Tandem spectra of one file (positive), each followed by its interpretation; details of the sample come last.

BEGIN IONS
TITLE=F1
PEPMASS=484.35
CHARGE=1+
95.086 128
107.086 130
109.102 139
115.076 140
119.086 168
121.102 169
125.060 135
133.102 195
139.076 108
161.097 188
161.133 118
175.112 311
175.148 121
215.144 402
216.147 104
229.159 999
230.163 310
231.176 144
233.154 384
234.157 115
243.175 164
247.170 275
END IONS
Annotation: Low-mass fragments fit 119.086 C9H11+, 115.076 C6H11O2+, 109.102 C8H13+. No formula scored well. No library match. Elutes at 7.6 min.

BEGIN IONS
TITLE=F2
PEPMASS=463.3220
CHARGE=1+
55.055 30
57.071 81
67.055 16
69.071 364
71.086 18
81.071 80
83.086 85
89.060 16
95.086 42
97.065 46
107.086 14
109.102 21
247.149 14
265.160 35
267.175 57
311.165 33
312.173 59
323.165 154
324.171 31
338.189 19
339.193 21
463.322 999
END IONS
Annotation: Low-mass fragments fit 109.102 C8H13+, 97.065 C6H9O+. No formula scored well. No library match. Elutes at 7.6 min.

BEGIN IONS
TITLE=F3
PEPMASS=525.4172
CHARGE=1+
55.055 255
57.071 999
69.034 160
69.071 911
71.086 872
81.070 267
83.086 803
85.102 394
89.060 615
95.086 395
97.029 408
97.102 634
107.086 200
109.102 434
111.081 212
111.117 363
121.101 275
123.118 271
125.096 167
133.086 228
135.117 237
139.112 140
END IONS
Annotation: Low-mass fragments fit 109.102 C8H13+, 97.102 C7H13+, 89.060 C4H9O2+. No formula scored well. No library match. Elutes at 7.6 min.

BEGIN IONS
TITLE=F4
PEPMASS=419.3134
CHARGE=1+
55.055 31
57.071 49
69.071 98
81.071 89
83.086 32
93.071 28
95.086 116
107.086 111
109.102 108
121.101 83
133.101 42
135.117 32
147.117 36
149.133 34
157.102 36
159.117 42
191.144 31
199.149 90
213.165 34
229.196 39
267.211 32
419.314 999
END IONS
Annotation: Low-mass fragments fit 109.102 C8H13+, 107.086 C8H11+, 95.086 C7H11+. No formula scored well. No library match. Elutes at 7.6 min.

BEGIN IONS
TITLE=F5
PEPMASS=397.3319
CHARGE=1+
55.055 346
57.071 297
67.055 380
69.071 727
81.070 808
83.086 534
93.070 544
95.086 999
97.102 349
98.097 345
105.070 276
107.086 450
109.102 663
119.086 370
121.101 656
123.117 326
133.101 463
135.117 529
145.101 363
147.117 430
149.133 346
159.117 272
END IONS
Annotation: Low-mass fragments fit 95.086 C7H11+, 81.070 C6H9+, 69.071 C5H9+. No formula scored well. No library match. Elutes at 7.6 min.

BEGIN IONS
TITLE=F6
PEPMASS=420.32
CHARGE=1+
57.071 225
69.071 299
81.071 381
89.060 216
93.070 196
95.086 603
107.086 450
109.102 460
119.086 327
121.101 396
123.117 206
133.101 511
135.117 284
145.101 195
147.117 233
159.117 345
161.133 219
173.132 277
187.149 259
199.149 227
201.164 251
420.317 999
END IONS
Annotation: Low-mass fragments fit 109.102 C8H13+, 107.086 C8H11+, 95.086 C7H11+. No formula scored well. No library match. Elutes at 7.6 min.

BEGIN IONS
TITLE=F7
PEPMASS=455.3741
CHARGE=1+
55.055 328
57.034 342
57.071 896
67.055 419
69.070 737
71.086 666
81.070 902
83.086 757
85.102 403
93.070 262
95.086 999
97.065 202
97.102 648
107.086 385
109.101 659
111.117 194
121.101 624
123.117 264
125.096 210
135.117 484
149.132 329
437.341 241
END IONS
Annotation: Low-mass fragments fit 95.086 C7H11+, 83.086 C6H11+, 81.070 C6H9+. No formula scored well. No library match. Elutes at 7.6 min.

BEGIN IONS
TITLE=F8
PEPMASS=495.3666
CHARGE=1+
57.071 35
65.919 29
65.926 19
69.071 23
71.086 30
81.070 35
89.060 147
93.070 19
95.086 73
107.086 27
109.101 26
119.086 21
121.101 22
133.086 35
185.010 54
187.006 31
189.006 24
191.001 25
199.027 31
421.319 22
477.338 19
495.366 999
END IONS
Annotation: Low-mass fragments fit 95.086 C7H11+, 89.060 C4H9O2+, 81.070 C6H9+. No formula scored well. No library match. Elutes at 7.6 min.

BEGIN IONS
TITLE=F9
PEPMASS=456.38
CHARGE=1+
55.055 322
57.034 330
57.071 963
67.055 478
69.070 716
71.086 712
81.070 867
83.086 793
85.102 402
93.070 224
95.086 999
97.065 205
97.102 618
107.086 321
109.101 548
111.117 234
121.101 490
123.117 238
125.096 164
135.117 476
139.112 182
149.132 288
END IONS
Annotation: Low-mass fragments fit 95.086 C7H11+, 83.086 C6H11+, 81.070 C6H9+. No formula scored well. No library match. Elutes at 7.6 min.

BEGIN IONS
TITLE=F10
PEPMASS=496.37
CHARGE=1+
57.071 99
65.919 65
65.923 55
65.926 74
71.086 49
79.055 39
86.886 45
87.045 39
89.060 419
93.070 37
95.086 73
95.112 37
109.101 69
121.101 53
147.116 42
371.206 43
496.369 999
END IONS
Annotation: Low-mass fragments fit 109.101 C8H13+, 95.086 C7H11+, 89.060 C4H9O2+. No formula scored well. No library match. Elutes at 7.6 min.

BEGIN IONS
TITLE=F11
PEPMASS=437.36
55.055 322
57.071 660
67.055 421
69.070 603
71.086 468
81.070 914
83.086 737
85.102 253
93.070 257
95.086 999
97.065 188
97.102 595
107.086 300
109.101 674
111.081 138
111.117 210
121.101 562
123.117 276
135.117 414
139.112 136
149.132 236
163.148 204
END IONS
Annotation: Low-mass fragments fit 95.086 C7H11+, 83.086 C6H11+, 81.070 C6H9+. No formula scored well. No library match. Elutes at 7.6 min.

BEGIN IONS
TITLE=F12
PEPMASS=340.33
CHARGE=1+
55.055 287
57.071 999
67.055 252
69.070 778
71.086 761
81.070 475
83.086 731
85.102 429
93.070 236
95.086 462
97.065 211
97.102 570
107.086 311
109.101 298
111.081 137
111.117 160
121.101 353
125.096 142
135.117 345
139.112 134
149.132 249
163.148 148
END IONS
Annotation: Best ion formula, uncertain: C22H43O2+. The selected precursor is its M+1 isotope peak. Elutes at 7.6 min.

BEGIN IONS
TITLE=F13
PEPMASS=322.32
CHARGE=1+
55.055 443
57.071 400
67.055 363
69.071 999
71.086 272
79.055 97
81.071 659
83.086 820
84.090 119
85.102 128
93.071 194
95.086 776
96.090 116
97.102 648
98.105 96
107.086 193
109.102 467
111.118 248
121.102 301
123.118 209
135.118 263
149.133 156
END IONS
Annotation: No formula scored well. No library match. Elutes at 7.6 min.

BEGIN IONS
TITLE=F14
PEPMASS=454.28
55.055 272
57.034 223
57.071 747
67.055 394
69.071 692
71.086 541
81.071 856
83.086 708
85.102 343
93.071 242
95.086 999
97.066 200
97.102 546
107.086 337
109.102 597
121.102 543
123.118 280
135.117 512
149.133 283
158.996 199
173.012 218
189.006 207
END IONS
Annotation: Low-mass fragments fit 149.133 C11H17+, 107.086 C8H11+. No formula scored well. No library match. Elutes at 7.6 min.

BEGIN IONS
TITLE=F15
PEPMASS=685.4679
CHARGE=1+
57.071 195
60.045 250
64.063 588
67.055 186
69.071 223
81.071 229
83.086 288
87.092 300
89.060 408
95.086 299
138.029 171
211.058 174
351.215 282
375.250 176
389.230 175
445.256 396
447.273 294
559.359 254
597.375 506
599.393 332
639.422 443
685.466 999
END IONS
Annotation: Low-mass fragments fit 95.086 C7H11+, 89.060 C4H9O2+, 87.092 C4H11N2+. No formula scored well. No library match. Elutes at 7.7 min.

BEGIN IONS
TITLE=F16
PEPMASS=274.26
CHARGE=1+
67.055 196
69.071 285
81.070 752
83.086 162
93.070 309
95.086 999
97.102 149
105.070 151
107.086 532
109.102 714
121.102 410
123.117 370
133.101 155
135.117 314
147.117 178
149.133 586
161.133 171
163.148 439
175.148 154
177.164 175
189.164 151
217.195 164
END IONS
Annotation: Best ion formula, uncertain: C20H33+. The selected precursor is its M+1 isotope peak. Elutes at 7.7 min.

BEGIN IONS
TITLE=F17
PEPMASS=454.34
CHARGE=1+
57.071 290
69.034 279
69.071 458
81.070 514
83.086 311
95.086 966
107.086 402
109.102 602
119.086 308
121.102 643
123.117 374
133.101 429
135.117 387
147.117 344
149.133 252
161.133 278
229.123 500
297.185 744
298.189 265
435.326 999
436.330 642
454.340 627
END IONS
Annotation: Best ion formula, uncertain: C30H45O3+. The selected precursor is its M+1 isotope peak. Elutes at 7.7 min.

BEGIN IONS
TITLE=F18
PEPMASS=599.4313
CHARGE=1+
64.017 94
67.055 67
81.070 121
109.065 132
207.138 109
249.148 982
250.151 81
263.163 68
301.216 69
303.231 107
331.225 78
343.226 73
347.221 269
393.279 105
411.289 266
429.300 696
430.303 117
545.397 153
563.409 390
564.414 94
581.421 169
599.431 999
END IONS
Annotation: Low-mass fragments fit 109.065 C7H9O+, 81.070 C6H9+. No formula scored well. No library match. Elutes at 7.7 min.

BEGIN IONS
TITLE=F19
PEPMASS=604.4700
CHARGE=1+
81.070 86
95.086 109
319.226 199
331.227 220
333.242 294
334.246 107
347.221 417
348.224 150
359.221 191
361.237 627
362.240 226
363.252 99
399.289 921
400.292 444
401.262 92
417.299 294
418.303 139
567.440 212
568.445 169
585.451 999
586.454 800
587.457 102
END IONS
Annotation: Low-mass fragments fit 95.086 C7H11+, 81.070 C6H9+. No formula scored well. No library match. Elutes at 7.7 min.

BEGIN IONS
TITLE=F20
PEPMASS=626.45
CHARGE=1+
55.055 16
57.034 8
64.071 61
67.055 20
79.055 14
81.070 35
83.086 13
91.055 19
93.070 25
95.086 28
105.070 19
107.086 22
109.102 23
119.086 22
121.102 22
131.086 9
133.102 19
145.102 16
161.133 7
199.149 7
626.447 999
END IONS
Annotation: Best ion formula, uncertain: C39H61O6+. The selected precursor is its M+1 isotope peak. Elutes at 7.7 min.

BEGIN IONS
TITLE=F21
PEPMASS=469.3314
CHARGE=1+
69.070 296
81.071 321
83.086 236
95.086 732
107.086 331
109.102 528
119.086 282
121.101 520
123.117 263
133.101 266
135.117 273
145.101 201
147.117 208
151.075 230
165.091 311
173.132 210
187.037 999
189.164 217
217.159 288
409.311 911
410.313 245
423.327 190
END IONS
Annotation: Low-mass fragments fit 109.102 C8H13+, 107.086 C8H11+, 95.086 C7H11+. No formula scored well. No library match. Elutes at 7.7 min.

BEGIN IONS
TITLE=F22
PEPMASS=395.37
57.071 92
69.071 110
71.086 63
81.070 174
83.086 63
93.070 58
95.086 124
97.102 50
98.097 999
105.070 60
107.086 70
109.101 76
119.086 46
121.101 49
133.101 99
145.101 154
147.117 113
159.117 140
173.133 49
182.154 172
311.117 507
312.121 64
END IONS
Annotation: Low-mass fragments fit 145.101 C11H13+, 98.097 C6H12N+, 81.070 C6H9+. No formula scored well. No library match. Elutes at 7.7 min.

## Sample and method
Source: Euphorbiaceae
Acquired on: Q-Exactive Plus
Preparation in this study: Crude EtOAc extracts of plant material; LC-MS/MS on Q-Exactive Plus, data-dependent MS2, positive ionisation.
Extract: ethyl acetate
Setting: New Caledonia
Method: Q-Exactive Plus, ddMS2, positive mode
Material: plant crude extract
Data set: New Caledonian Euphorbiaceae part2
